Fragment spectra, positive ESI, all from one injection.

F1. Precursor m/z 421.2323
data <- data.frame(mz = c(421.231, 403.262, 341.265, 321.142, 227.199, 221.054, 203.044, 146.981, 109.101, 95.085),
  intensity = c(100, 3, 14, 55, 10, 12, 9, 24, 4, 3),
  label = c("C18H39NaO7P+ precursor", NA, "C18H38NaO4+ (loss of HPO3)", "C12H27NaO6P+", "C14H27O2+", "C6H15NaO5P+", "C6H13NaO4P+", "C2H5NaO4P+", "C8H13+", "C7H11+"))
Interpretation: [M+Na]+ of C18H39O7P; probably Tri(butoxyethyl)phosphate, CCCCOCCOP(=O)(OCCOCCCC)OCCOCCCC or a near isomer. (p = 0.76). Retention time: 576 s.
Structure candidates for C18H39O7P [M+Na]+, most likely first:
- Tri(butoxyethyl)phosphate, CCCCOCCOP(=O)(OCCOCCCC)OCCOCCCC 32%
- tris(6-hydroxyhexyl) phosphate, O=P(OCCCCCCO)(OCCCCCCO)OCCCCCCO 14%
- tris[2-(2-methylpropoxy)ethyl] phosphate, CC(C)COCCOP(=O)(OCCOCC(C)C)OCCOCC(C)C 5%
- other 49%

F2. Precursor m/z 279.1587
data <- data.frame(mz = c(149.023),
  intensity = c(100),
  label = c("C8H5O3+"))
Interpretation: Likely formula C16H22O4 ([M+H]+, ion C16H23O4+). Likely class: Benzene and substituted derivatives. (p = 0.97). Retention time: 584 s.
Structure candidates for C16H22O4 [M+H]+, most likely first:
- Dibutyl phthalate, CCCCOC(=O)c1ccccc1C(=O)OCCCC 30%
- Diisobutyl phthalate, CC(C)COC(=O)c1ccccc1C(=O)OCC(C)C 17%
- other 53%

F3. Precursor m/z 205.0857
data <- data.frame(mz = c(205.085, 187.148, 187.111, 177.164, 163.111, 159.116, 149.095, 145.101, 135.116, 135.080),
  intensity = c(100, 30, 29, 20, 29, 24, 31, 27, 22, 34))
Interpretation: Ion formula C12H13O3+; adduct and structure open. May be an in-source fragment. Retention time: 585 s.

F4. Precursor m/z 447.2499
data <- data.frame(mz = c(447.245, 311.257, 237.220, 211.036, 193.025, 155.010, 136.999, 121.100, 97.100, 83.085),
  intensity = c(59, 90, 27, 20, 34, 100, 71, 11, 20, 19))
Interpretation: Fragments with one fitting formula: 121.100 C9H13+, 97.100 C7H13+, 83.085 C6H11+. Formula candidates: C22H40O7P+ (100% of fragment height). Retention time: 598 s.

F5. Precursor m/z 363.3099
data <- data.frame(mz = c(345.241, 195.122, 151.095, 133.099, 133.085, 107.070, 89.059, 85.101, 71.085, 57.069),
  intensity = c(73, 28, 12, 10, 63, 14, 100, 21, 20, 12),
  label = c(NA, "C8H19O5+", "C6H15O4+", NA, NA, "C4H11O3+", NA, "C6H13+", "C5H11+", "C4H9+"))
Interpretation: Tentatively 3,6,9,12-Tetraoxatetracosan-1-ol, CCCCCCCCCCCCOCCOCCOCCOCCO or a related isomer (C20H42O5, [M+H]+). Likely class: Organooxygen compounds. A better scan would help confirm this. (p = 0.58). Retention time: 611 s.
Structure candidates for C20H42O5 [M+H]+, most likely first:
- 3,6,9,12-Tetraoxatetracosan-1-ol, CCCCCCCCCCCCOCCOCCOCCOCCO 58%
- 2-[2-[2-[2-(3-methylundecoxy)ethoxy]ethoxy]ethoxy]ethanol, CCCCCCCCC(C)CCOCCOCCOCCOCCO 4%
- 2-[2-[2-[2-(5-methylundecoxy)ethoxy]ethoxy]ethoxy]ethanol, CCCCCCC(C)CCCCOCCOCCOCCOCCO 3%
- other 35%

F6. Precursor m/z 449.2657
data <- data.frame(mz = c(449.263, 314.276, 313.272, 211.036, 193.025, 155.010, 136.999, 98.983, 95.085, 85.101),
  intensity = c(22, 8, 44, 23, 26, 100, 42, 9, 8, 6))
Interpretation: Fragments with one fitting formula: 95.085 C7H11+, 85.101 C6H13+. Formula candidates: C22H42O7P+ (91% of fragment height). Retention time: 615 s.

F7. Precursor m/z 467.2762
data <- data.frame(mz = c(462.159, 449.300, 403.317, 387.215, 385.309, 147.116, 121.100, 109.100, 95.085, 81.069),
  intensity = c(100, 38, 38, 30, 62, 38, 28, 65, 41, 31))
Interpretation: Fragments with one fitting formula: 147.116 C11H15+, 121.100 C9H13+, 109.100 C8H13+, 95.085 C7H11+, 81.069 C6H9+. Retention time: 618 s.

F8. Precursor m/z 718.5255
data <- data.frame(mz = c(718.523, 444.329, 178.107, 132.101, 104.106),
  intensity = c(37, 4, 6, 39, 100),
  label = c("C42H72NO8+ precursor", "C24H46NO6+", "C7H16NO4+", "C6H14NO2+", "C5H14NO+"))
Interpretation: Tentative composition C42H72NO8+. Retention time: 632 s.

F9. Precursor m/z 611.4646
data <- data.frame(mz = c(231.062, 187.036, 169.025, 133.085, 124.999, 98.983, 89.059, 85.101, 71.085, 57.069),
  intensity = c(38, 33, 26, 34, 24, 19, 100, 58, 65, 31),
  label = c("C6H16O7P+", "C4H12O6P+", "C4H10O5P+", NA, "C2H6O4P+", "H4O4P+", NA, "C6H13+", "C5H11+", "C4H9+"))
Interpretation: Likely formula C32H67O8P ([M+H]+, ion C32H68O8P+). (p = 0.83). Retention time: 632 s.
Structure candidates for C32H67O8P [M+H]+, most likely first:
- bis[2-(2-dodecoxyethoxy)ethyl] hydrogen phosphate, CCCCCCCCCCCCOCCOCCOP(=O)(O)OCCOCCOCCCCCCCCCCCC 28%
- other 72%

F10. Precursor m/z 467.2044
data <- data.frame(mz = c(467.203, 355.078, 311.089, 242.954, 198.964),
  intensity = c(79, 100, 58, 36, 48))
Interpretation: Formula candidates: C19H35N2O9S+ (91% of fragment height). Retention time: 636 s.

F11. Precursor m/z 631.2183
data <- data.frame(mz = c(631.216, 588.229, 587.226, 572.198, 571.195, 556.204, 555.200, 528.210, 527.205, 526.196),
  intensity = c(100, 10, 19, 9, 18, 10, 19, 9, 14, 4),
  label = c("C36H31N4O7+ precursor", NA, "C35H31N4O5+ (loss of CO2)", NA, "C34H27N4O5+ (loss of C2H4O2)", NA, "C34H27N4O4+ (loss of C2H4O3)", NA, NA, NA))
Interpretation: Likely formula C36H30N4O7 ([M+H]+, ion C36H31N4O7+). (p = 0.81). Retention time: 637 s.
Structure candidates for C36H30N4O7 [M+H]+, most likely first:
- C=CC1=C(C(=O)OC)c2cc3[nH]c(cc4nc(c5c6[nH]c(cc1n2)c(C)c6C(=O)C5C(=O)OC)C(C=CC(=O)O)=C4C)c(C)c3C=C 22%
- other 78%

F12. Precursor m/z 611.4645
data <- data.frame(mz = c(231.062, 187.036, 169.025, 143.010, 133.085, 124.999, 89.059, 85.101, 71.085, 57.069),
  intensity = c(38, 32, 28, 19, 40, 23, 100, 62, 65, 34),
  label = c("C6H16O7P+", "C4H12O6P+", "C4H10O5P+", "C2H8O5P+", NA, "C2H6O4P+", NA, "C6H13+", "C5H11+", "C4H9+"))
Interpretation: Likely formula C32H67O8P ([M+H]+, ion C32H68O8P+). (p = 0.84). Retention time: 646 s.
Structure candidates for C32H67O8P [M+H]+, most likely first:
- bis[2-(2-dodecoxyethoxy)ethyl] hydrogen phosphate, CCCCCCCCCCCCOCCOCCOP(=O)(O)OCCOCCOCCCCCCCCCCCC 28%
- other 72%

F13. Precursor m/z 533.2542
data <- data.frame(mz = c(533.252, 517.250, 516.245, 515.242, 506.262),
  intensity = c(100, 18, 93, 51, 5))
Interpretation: Tentative composition C33H33N4O3+. Retention time: 647 s.

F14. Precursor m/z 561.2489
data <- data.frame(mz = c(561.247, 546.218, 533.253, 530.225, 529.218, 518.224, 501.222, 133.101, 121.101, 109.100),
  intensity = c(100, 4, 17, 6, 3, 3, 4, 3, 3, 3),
  label = c("C34H33N4O4+ precursor", NA, "C33H33N4O3+ (loss of CO)", NA, NA, NA, NA, "C10H13+", "C9H13+", "C8H13+"))
Interpretation: Tentative composition C34H33N4O4+. A better scan would help confirm this. (p = 0.69). Retention time: 657 s.

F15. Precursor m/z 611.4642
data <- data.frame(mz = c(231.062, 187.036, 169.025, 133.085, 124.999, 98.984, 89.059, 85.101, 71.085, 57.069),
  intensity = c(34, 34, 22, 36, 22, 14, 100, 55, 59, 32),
  label = c("C6H16O7P+", "C4H12O6P+", "C4H10O5P+", NA, "C2H6O4P+", "H4O4P+", NA, "C6H13+", "C5H11+", "C4H9+"))
Interpretation: Likely formula C32H67O8P ([M+H]+, ion C32H68O8P+). (p = 0.84). Retention time: 666 s.
Structure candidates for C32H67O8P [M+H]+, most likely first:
- bis[2-(2-dodecoxyethoxy)ethyl] hydrogen phosphate, CCCCCCCCCCCCOCCOCCOP(=O)(O)OCCOCCOCCCCCCCCCCCC 28%
- other 72%

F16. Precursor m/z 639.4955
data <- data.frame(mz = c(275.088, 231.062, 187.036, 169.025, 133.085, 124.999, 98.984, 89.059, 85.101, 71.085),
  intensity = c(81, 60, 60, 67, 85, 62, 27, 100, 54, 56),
  label = c("C8H20O8P+", "C6H16O7P+", "C4H12O6P+", "C4H10O5P+", NA, "C2H6O4P+", "H4O4P+", NA, "C6H13+", "C5H11+"))
Interpretation: Likely formula C34H71O8P ([M+H]+, ion C34H72O8P+). Likely class: Organic phosphoric acids and derivatives. (p = 0.79). Retention time: 669 s.
Structure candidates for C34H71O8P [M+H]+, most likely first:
- bis[2-(2-tridecoxyethoxy)ethyl] hydrogen phosphate, CCCCCCCCCCCCCOCCOCCOP(=O)(O)OCCOCCOCCCCCCCCCCCCC 30%
- CCCCCCCCCCCCCCCCCCCCCCCCCCOCCOCCOCCOCCOP(=O)(O)O (in silico) 3%
- CCCCCCCCCCCCCOCCOCCOCCOCCOP(=O)(O)OCCCCCCCCCCCCC (in silico) 3%
- other 64%

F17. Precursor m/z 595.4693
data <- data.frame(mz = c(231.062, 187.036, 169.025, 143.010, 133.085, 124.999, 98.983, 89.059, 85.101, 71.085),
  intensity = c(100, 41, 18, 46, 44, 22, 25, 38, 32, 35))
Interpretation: Fragments with one fitting formula: 133.085 C6H13O3+, 89.059 C4H9O2+, 85.101 C6H13+, 71.085 C5H11+. Formula candidates: C32H68O7P+ (89% of fragment height). Retention time: 670 s.

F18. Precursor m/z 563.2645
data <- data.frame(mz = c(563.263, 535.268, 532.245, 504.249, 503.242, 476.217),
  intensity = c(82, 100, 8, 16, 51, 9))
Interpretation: Mass differences fit CO to 535.268, C2H4O2 to 503.242. Formula candidates: C34H35N4O4+ (87% of fragment height). Retention time: 679 s.

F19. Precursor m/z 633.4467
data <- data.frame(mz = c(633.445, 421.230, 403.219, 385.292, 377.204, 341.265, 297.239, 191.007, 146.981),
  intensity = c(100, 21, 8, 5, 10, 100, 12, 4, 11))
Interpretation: Formula candidates: C32H67NaO8P+ (85% of fragment height). Retention time: 688 s.

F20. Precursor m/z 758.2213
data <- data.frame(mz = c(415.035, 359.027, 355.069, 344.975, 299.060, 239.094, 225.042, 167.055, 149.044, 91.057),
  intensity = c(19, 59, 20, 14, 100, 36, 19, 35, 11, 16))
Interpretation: Reads as siloxane background ion. (p = 0.95). Retention time: 706 s.

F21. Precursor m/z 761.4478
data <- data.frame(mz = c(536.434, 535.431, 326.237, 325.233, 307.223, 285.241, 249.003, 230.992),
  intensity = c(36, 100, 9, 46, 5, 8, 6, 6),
  label = c(NA, "C31H60NaO5+", NA, "C17H34NaO4+", "C17H32NaO3+", "C17H33O3+", "C6H10NaO7S+", "C6H8NaO6S+"))
Interpretation: A weak lead: SQDG 28:0, C37H70O12S, [M+Na]+. (p = 0.69). Retention time: 731 s.

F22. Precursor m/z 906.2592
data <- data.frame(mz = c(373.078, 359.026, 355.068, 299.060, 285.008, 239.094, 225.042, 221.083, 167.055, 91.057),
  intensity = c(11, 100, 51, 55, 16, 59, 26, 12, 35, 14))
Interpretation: Reads as siloxane background ion. (p = 0.95). Retention time: 745 s.

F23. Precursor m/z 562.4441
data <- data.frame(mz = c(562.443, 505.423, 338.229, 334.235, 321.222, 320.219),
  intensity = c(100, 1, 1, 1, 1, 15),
  label = c("C32H61NNaO5+ precursor", "C32H57O4+ (loss of H4NNaO)", "C17H33NNaO4+", NA, NA, "C17H31NNaO3+"))
Interpretation: Likely formula C32H61NO5 ([M+Na]+, ion C32H61NNaO5+). (p = 0.99). Retention time: 749 s.
Structure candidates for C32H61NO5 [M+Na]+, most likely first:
- CC(C)CCCCCCCCCCCC(=O)OC(CCCCCCCCCC(C)C)CC(=O)NCC(=O)O 30%
- 2-(8-pentadecanoyloxypentadecanoylamino)acetic acid, CCCCCCCCCCCCCCC(=O)OC(CCCCCCC)CCCCCCC(=O)NCC(=O)O 8%
- CCCCCCCCCCCCC(CC(=O)NCC(=O)O)OC(=O)CCCCCCCCCCCC(C)C (in silico) 4%
- CC(C)CCCCCCCCCCC(=O)OC(CCCCCCCCCCC(C)C)CC(=O)NCC(=O)O 3%
- other 55%

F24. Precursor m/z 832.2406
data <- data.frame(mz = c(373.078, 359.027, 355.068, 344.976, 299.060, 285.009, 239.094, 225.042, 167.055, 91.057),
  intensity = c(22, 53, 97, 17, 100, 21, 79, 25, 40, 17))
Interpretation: Reads as siloxane background ion. (p = 0.95). Retention time: 808 s.

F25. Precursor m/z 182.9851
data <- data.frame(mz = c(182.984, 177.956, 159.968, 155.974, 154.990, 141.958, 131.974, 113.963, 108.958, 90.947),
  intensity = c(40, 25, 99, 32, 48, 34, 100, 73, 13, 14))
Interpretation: Reads as inorganic or metal-containing ion. (p = 0.80). Retention time: 837 s.

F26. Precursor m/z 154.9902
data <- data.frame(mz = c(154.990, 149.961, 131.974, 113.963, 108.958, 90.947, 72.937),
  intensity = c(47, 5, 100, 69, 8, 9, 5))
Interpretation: Reads as inorganic or metal-containing ion. (p = 0.80). Retention time: 839 s.

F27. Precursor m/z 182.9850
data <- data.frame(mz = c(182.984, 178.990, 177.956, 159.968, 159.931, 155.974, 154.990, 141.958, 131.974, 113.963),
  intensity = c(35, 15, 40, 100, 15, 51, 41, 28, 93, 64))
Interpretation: Reads as inorganic or metal-containing ion. (p = 0.80). Retention time: 840 s.

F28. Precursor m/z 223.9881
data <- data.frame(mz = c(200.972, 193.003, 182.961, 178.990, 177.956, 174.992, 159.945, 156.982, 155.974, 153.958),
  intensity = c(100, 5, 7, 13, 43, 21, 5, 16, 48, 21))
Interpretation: Reads as inorganic or metal-containing ion. (p = 0.80). Retention time: 841 s.

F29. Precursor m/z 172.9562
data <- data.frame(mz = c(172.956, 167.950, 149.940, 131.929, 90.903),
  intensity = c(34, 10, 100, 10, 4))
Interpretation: Reads as inorganic or metal-containing ion. (p = 0.80). Retention time: 842 s.

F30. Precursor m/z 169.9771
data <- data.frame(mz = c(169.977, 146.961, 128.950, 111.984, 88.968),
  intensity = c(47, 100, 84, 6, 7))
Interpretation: Reads as inorganic or metal-containing ion. (p = 0.80). Retention time: 843 s.

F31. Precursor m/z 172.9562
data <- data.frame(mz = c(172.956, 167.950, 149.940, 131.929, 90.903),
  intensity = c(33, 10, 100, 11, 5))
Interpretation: Reads as inorganic or metal-containing ion. (p = 0.80). Retention time: 844 s.

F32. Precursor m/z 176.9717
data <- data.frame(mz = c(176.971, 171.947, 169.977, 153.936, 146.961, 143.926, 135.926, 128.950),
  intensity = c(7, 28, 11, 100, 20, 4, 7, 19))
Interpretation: Reads as inorganic or metal-containing ion. (p = 0.80). Retention time: 845 s.

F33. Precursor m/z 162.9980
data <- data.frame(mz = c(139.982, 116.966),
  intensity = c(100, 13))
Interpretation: Reads as inorganic or metal-containing ion. (p = 0.80). Retention time: 846 s.

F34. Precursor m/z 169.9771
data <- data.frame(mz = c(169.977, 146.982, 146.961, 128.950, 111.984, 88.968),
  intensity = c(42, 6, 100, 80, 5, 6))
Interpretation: Reads as inorganic or metal-containing ion. (p = 0.80). Retention time: 848 s.

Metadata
Source given for the study: environmental samples
Mass spectrometer: LTQ Orbitrap Elite
Material: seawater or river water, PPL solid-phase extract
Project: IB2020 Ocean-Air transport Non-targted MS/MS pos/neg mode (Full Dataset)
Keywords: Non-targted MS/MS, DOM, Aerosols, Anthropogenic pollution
